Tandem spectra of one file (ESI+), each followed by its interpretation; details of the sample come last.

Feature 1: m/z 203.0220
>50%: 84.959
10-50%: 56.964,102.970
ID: Likely calcium adduct ion: CaC6H11O5+. Estimated probability 0.57. RT 292 s.

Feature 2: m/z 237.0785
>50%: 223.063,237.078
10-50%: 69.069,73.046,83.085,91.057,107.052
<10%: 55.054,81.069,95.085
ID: Reads as siloxane background ion. Estimated probability 0.95. RT 292 s.

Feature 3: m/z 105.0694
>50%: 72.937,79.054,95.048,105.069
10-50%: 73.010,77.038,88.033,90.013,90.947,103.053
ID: Tentative composition C8H9+. Some main peaks are unassigned, so the spectrum may be mixed. RT 292 s.

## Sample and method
Source: Homo sapiens
Acquired on: Orbitrap Fusion Lumos
Material: plasma (NIST RM 8231 suite)
Method: C18 HSS T3, positive mode
Group: suite 1 material C
Extract: cold ethanol protein precipitation
Title: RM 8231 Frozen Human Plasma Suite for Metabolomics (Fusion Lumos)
